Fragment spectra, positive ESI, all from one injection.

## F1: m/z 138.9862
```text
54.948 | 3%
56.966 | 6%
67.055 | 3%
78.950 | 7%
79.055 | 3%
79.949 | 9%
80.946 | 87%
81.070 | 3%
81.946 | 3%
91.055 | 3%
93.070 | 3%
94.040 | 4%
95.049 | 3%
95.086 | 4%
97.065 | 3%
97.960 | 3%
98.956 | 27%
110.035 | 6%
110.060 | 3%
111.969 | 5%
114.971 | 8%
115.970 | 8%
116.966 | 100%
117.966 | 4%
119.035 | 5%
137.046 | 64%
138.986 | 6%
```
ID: Reads as inorganic or metal-containing ion. Confidence 0.80. Eluted at 1.2 min.

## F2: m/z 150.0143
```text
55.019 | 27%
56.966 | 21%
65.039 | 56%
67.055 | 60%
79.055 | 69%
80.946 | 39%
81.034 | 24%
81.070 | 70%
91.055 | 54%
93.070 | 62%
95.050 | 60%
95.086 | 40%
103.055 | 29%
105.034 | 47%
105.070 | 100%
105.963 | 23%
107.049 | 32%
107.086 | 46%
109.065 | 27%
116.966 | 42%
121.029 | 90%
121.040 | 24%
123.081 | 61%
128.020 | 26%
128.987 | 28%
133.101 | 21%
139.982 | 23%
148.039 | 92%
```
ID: No confident match or formula. Eluted at 1.3 min.

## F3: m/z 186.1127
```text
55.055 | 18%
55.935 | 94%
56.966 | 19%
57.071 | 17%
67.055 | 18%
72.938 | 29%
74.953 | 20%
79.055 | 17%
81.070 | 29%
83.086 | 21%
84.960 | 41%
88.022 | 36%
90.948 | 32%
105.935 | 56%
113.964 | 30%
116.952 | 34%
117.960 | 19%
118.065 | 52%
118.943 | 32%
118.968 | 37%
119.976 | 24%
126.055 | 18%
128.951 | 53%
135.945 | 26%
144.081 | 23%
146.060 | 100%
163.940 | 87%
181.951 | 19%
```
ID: Tentative composition C9H16NO3+. Another ion of the same compound would help confirm this. Much of the strong signal is not assigned to this ion. Eluted at 1.2 min.

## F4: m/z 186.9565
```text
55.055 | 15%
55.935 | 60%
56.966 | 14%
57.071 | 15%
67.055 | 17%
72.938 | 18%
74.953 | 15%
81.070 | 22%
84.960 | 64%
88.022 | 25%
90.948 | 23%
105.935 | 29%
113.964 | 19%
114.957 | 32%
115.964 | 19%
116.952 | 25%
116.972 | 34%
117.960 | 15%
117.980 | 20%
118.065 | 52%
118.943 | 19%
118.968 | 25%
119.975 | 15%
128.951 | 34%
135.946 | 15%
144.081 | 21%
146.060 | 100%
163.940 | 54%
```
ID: Reads as inorganic or metal-containing ion. Confidence 0.80. Eluted at 1.2 min.

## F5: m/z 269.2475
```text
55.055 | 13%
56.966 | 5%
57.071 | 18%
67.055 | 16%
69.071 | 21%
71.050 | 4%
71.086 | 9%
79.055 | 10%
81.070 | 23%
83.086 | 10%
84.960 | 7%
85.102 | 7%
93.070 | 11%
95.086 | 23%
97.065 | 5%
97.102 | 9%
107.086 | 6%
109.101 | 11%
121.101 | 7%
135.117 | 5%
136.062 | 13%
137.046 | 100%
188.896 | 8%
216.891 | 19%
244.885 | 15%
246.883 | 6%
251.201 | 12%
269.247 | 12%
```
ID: Ion formula C17H33O2+; adduct and structure open. Much of the strong signal is not assigned to this ion. Eluted at 1.3 min.

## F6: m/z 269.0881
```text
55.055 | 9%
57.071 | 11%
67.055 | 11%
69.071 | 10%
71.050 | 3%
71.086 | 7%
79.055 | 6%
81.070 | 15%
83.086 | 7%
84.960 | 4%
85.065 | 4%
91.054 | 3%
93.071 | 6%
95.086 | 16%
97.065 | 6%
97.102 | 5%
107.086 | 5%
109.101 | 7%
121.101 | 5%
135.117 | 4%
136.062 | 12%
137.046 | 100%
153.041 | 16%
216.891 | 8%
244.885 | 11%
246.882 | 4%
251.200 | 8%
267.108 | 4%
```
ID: [M+H]+ of C10H12N4O5, probably Inosine, O=c1nc[nH]c2c1ncn2C1OC(CO)C(O)C1O. Confidence 0.72. Eluted at 1.2 min.
Fragment ions: 55.055 C4H7+; 57.071 C4H9+; 67.055 C5H7+; 69.071 C5H9+; 79.055 C6H7+; 81.070 C6H9+; 83.086 C6H11+; 93.071 C7H9+; 95.086 C7H11+; 97.065 C6H9O+; 97.102 C7H13+; 107.086 C8H11+; 109.101 C8H13+; 137.046 C5H5N4O+ (piece *n1cnc2c(=O)nc[nH]c21); 153.041 C5H5N4O2+
Possible structures for C10H12N4O5 [M+H]+ (probability): Inosine, O=c1nc[nH]c2c1ncn2C1OC(CO)C(O)C1O, p=0.72; Allopurinol riboside, OCC1OC(n2ncc3c(O)ncnc32)C(O)C1O, p=0.06; not listed, p=0.22

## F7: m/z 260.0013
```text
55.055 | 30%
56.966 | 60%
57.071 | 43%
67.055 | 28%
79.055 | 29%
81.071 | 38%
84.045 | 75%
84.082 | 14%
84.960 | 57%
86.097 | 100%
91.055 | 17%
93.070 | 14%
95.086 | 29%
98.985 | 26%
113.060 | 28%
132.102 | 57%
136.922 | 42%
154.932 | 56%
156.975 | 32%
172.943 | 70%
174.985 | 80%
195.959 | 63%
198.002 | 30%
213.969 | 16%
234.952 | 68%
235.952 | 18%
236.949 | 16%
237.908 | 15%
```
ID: Low-mass fragments fit 57.071 C4H9+, 55.055 C4H7+. Eluted at 1.3 min.

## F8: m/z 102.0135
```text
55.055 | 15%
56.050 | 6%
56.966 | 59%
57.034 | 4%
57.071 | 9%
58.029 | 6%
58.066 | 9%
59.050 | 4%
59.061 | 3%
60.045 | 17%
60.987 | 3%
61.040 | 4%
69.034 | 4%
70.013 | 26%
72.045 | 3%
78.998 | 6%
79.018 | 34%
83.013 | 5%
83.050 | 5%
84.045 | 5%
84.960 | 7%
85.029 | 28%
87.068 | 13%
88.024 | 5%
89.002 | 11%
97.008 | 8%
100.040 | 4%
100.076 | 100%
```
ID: Unknown. Eluted at 1.2 min.

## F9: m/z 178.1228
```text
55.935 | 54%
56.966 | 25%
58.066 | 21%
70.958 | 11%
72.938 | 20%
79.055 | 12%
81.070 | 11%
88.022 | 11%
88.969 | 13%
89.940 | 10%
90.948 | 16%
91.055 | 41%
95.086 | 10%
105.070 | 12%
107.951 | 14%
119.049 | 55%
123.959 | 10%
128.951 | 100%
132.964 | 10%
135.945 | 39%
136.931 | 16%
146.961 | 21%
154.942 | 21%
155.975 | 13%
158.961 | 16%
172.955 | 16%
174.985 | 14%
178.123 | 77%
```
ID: Tentative composition C11H16NO+. This scan alone may not settle the call. Much of the strong signal is not assigned to this ion. Eluted at 1.3 min.

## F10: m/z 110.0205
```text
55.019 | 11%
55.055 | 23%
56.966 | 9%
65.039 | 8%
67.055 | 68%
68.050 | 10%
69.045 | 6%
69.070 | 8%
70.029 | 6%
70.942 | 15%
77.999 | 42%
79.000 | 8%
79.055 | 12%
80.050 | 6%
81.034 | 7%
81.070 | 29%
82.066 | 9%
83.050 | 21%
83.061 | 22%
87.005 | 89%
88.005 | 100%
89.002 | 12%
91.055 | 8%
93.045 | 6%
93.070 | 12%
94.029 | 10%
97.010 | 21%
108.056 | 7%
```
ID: Low-mass fragments fit 70.029 C3H4NO+, 65.039 C5H5+, 55.019 C3H3O+. Eluted at 1.2 min.

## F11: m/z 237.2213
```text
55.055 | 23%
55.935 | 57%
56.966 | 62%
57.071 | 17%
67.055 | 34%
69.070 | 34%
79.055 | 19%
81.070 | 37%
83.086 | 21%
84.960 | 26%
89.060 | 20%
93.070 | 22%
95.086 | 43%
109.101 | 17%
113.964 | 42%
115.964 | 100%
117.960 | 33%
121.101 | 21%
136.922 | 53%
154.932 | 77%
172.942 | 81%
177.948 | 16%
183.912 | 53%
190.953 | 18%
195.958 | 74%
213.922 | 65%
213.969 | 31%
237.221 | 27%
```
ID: Tentative composition C16H29O+. This scan alone may not settle the call. Much of the strong signal is not assigned to this ion. Eluted at 1.2 min.

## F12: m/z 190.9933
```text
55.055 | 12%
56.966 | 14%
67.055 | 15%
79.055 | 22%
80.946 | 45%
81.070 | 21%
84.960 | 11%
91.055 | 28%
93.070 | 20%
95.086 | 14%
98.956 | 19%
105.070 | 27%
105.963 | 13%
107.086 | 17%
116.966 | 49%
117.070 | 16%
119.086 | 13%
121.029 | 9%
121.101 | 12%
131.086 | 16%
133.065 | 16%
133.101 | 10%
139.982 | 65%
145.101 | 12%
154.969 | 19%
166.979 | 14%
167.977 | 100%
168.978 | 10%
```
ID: Reads as inorganic or metal-containing ion. Confidence 0.80. Eluted at 1.3 min.

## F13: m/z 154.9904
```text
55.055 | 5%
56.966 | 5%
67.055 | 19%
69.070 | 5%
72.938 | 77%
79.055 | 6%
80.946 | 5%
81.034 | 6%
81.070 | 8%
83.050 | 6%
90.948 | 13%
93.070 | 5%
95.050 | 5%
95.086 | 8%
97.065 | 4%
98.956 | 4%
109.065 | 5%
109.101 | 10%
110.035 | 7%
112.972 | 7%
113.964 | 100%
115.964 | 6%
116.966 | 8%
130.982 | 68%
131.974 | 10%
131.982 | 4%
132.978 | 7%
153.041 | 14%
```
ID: Reads as iron adduct ion (FeC4H7N2O+). This scan alone may not settle the call. Confidence 0.92. Eluted at 1.2 min.

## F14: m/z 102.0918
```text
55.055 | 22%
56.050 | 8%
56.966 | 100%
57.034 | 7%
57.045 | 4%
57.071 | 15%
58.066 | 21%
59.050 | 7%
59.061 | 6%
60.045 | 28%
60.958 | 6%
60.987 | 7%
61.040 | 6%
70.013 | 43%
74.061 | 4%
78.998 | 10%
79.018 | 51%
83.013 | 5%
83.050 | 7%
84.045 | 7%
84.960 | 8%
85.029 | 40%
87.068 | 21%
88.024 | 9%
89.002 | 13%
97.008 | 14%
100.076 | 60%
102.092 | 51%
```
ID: Tentative composition C5H12NO+. Much of the strong signal is not assigned to this ion. Eluted at 1.3 min.

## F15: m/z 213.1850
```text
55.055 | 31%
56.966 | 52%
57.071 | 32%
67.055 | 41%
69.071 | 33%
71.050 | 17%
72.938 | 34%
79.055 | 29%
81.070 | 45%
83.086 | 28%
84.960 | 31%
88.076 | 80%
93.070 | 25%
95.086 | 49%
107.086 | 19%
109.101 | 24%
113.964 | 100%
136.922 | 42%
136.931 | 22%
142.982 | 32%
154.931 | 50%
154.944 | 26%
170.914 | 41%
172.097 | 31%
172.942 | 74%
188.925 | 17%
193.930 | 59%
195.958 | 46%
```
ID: Low-mass fragments fit 109.101 C8H13+, 95.086 C7H11+, 83.086 C6H11+, 81.070 C6H9+, 71.050 C4H7O+, 69.071 C5H9+, 67.055 C5H7+, 57.071 C4H9+, 55.055 C4H7+. Eluted at 1.3 min.

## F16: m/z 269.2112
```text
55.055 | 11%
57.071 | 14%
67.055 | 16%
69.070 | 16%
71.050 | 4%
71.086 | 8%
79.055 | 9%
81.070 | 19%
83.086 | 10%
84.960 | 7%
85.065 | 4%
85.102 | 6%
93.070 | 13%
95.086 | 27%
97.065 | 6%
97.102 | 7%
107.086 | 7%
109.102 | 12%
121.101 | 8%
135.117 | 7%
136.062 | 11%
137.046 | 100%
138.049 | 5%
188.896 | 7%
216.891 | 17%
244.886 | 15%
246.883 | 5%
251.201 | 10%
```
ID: Ion formula C16H29O3+; adduct and structure open. Much of the strong signal is not assigned to this ion. Eluted at 1.2 min.

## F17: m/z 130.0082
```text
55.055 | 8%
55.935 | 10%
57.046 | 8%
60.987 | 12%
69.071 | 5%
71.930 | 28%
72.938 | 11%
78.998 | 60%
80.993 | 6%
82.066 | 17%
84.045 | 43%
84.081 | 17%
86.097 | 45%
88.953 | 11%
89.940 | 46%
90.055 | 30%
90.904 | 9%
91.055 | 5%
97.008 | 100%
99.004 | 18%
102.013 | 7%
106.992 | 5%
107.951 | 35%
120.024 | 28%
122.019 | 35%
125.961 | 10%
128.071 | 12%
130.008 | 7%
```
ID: Not annotated. Eluted at 1.2 min.

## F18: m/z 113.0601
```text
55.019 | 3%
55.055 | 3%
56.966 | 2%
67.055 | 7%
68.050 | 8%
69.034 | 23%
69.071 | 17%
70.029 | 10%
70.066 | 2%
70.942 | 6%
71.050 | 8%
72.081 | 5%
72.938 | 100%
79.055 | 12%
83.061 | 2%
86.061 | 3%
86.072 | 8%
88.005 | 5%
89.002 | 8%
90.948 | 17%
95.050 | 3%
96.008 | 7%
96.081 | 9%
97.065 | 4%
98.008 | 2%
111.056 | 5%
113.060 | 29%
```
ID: Ion formula C6H9O2+; adduct and structure open. May be an in-source fragment. Eluted at 1.3 min.

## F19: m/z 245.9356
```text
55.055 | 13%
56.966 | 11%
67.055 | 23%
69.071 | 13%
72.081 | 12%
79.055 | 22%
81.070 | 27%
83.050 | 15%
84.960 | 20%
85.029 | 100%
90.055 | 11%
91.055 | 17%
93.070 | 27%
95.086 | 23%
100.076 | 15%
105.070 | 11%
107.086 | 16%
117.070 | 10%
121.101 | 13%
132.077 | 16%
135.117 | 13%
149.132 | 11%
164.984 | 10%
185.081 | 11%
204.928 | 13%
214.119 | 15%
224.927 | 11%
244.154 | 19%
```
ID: No annotation. Eluted at 1.2 min.

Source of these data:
Organism: Mus musculus
Mass spectrometer: Q Exactive
Study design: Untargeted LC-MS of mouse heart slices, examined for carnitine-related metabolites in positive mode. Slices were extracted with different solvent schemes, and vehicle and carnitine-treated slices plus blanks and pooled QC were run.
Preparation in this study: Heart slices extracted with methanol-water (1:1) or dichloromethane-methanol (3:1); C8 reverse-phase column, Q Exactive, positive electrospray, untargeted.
Material: heart slices
Latitude and longitude as deposited: 35.19 N, 97.44 W
Extract: methanol-water (1:1)
Method: C8 column, positive mode, Q Exactive
Study: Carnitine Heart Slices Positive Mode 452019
Keywords: Positive Polarity, C8 Column, Mice, Carnitine, Heart Slices, LCMS
